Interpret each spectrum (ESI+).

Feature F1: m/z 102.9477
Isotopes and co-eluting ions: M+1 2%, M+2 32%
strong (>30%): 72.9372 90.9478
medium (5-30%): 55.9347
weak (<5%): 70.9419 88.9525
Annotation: Reads as inorganic or metal-containing ion. This scan alone may not settle the call. RT 13.0 min. Collision energy 40.

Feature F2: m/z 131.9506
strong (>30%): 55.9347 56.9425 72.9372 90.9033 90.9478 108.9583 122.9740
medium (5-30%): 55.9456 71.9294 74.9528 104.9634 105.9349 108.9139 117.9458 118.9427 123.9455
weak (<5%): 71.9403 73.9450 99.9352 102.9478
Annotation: Reads as inorganic or metal-containing ion. The spectrum may be mixed. RT 12.9 min. Collision energy 40.

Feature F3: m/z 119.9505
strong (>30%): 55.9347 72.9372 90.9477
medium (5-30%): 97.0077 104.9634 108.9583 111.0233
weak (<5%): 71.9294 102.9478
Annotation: Reads as inorganic or metal-containing ion. The spectrum may be mixed. RT 12.9 min. Collision energy 40.

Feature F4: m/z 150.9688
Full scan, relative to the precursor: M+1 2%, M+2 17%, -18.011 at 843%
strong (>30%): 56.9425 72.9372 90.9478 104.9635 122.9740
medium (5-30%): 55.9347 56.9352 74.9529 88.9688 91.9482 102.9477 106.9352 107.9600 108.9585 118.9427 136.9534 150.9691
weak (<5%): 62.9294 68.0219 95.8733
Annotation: Reads as inorganic or metal-containing ion. RT 12.9 min. Collision energy 40.

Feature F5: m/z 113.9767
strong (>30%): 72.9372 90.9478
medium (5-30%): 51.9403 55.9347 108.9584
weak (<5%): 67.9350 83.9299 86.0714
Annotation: Reads as inorganic or metal-containing ion. The spectrum may be mixed. RT 12.9 min. Collision energy 40.

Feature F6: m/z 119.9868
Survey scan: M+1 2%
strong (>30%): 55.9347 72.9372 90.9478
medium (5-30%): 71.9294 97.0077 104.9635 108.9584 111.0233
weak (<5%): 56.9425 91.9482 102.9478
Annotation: Reads as inorganic or metal-containing ion. RT 13.0 min. Collision energy 40.

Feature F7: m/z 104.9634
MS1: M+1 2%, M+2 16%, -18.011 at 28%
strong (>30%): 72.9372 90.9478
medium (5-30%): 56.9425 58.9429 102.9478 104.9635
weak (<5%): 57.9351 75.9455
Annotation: Reads as inorganic or metal-containing ion. RT 12.9 min. Collision energy 40.

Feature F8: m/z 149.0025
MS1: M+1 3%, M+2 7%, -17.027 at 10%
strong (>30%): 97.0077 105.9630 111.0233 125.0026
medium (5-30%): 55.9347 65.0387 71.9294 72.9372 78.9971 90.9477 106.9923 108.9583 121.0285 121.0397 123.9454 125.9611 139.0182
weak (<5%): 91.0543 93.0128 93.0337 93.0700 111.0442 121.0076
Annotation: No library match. No confident formula. Losses from the precursor: C2H2O to 106.9923. RT 12.9 min. Collision energy 40.

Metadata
Organism: Homo sapiens
Acquired on: Thermo Q Exactive HF-X Orbitrap
Material: monocytes (cultured cells)
Method: reversed phase C18, positive mode
Treatment: beta-glucan
Run details: sample source: Cultured cells; chromatography: Reversed phase; ACQUITY UPLC BEH C18 (100 x 2.1mm,1.7um)
Study: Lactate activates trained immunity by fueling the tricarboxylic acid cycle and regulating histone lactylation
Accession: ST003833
